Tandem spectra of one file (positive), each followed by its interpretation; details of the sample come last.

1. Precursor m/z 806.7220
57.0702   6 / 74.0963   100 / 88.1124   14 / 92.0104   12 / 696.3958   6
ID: Ion formula probably C50H96NO6+. Likely class: Glycerolipids. (p = 0.85). Observed at 23.2 min. Collision energy 30.
Peaks:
57.0702 = C4H9+

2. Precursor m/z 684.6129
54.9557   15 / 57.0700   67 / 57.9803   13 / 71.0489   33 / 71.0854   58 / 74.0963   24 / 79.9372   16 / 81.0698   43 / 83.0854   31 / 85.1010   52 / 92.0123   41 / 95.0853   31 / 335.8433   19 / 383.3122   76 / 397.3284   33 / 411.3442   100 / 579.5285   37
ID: Ion formula C41H82NO6+; adduct and structure open. Likely class: Glycerolipids. (p = 1.00). Observed at 23.3 min. Collision energy 30.
Peaks:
95.0853 = C7H11+
85.1010 = C6H13+
83.0854 = C6H11+
81.0698 = C6H9+
71.0854 = C5H11+
71.0489 = C4H7O+
57.0700 = C4H9+

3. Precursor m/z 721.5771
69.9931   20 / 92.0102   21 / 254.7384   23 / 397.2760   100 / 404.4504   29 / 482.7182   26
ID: Ion formula probably C42H82NaO5S+. This ion alone may not settle the call. (p = 0.71). Observed at 23.3 min. Collision energy 30.
Peaks:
397.2760 = C23H41O3S+

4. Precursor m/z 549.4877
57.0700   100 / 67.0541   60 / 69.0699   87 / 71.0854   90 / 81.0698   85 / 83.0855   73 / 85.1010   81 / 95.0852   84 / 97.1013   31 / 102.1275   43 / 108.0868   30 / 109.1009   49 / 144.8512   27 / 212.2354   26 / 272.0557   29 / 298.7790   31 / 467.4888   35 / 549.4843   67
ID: Ion formula probably C35H65O4+. Likely class: Glycerolipids. (p = 0.74). Observed at 23.3 min. Collision energy 30.
Peaks:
549.4843 = C35H65O4+ (precursor)
109.1009 = C8H13+
97.1013 = C7H13+
95.0852 = C7H11+
85.1010 = C6H13+
83.0855 = C6H11+
81.0698 = C6H9+
71.0854 = C5H11+
69.0699 = C5H9+
67.0541 = C5H7+
57.0700 = C4H9+

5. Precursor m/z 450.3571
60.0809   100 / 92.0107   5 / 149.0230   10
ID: Ion formula C27H48NO4+; adduct and structure open. This scan alone may not settle the call. (p = 0.95). Observed at 23.3 min. Collision energy 30.
Peaks:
149.0230 = C8H5O3+
60.0809 = C3H10N+

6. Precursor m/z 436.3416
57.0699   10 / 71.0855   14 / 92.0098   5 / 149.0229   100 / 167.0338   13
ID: Likely formula C26H42O4 ([M+NH4]+, ion C26H46NO4+). Likely class: Benzene and substituted derivatives. (p = 0.93). Observed at 23.3 min. Collision energy 30.
Peaks:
167.0338 = C8H7O4+
149.0229 = C8H5O3+
71.0855 = C5H11+
57.0699 = C4H9+
Ranked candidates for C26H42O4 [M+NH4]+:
Dinonyl phthalate, CCCCCCCCCOC(=O)c1ccccc1C(=O)OCCCCCCCCC (0.11)
Octyl decyl phthalate, CCCCCCCCCCOC(=O)c1ccccc1C(=O)OCCCCCCCC (0.05)
1-O-heptyl 2-O-undecyl benzene-1,2-dicarboxylate, CCCCCCCCCCCOC(=O)c1ccccc1C(=O)OCCCCCCC (0.04)
bis(2-ethylheptyl) benzene-1,2-dicarboxylate, CCCCCC(CC)COC(=O)c1ccccc1C(=O)OCC(CC)CCCCC (0.03)
something else (0.77)

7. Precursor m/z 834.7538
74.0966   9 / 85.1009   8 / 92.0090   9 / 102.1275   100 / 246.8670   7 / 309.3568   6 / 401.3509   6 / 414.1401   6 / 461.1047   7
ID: Ion formula probably C52H100NO6+. (p = 0.84). Observed at 23.3 min. Collision energy 30.
Peaks:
85.1009 = C6H13+

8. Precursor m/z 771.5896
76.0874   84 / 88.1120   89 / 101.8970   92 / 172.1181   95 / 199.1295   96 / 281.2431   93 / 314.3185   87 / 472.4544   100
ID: Ion formula C46H84KO6+; adduct and structure open. This ion alone may not settle the call. Some main peaks are unassigned, so the spectrum may be mixed. Observed at 23.3 min. Collision energy 30.

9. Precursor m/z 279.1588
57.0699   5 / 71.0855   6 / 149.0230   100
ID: Tentatively MEHP, CCCCC(CC)COC(=O)c1ccccc1C(=O)O (C16H22O4, [M+H]+). Likely class: Benzene and substituted derivatives. (p = 0.66). Observed at 23.3 min. Collision energy 30.
Peaks:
149.0230 = C8H5O3+
71.0855 = C5H11+
57.0699 = C4H9+
Ranked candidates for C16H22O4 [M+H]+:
MEHP, CCCCC(CC)COC(=O)c1ccccc1C(=O)O (0.66)
Octyl hydrogen phthalate, CCCCCCCCOC(=O)c1ccccc1C(=O)O (0.04)
something else (0.30)

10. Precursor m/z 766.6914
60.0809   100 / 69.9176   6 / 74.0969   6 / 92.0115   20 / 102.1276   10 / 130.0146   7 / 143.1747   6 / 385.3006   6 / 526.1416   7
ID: Ion formula probably C47H92NO6+. This scan alone may not settle the call. (p = 0.72). Observed at 23.3 min. Collision energy 30.

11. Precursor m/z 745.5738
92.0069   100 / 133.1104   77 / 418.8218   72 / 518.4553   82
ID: Ion formula probably C44H82KO6+. This ion alone may not settle the call. Some main peaks are unassigned, so the spectrum may be mixed. Observed at 23.3 min. Collision energy 30.

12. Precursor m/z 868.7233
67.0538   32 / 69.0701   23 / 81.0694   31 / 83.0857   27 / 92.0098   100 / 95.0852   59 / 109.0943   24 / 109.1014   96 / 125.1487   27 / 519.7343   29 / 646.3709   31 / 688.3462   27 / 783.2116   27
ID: By mass alone: 109.1014 C8H13+, 95.0852 C7H11+, 83.0857 C6H11+, 81.0694 C6H9+, 69.0701 C5H9+, 67.0538 C5H7+. Observed at 23.3 min. Collision energy 30.

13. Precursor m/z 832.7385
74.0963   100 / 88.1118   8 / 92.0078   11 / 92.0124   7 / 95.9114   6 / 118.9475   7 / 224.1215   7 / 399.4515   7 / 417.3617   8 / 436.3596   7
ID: Ion formula probably C52H98NO6+. This scan alone may not settle the call. (p = 0.75). Observed at 23.3 min. Collision energy 30.

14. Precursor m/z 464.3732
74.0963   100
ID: Ion formula probably C28H50NO4+. (p = 0.78). Observed at 23.3 min. Collision energy 30.
Peaks:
74.0963 = C4H12N+

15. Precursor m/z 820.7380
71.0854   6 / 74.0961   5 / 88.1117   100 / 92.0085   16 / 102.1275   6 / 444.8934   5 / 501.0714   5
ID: Ion formula probably C51H98NO6+. (p = 0.58). Observed at 23.4 min. Collision energy 30.
Peaks:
71.0854 = C5H11+

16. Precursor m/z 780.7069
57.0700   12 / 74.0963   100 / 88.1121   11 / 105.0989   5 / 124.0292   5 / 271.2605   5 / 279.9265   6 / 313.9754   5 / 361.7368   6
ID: Ion formula probably C48H94NO6+. (p = 0.53). Observed at 23.4 min. Collision energy 30.
Peaks:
57.0700 = C4H9+

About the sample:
Species: Mus musculus
MS platform: Thermo Q Exactive Orbitrap
Preparation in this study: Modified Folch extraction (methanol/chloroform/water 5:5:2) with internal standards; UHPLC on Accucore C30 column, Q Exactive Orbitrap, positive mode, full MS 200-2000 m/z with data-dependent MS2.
Sample: strain: 3T3-L1; material: differentiated adipocytes (cultured cells); genotype: wild type; time: 96 h; dose: 100 uM; treatment: odd-chain fatty acid mix (FA 15:0, FA 17:0)
Title: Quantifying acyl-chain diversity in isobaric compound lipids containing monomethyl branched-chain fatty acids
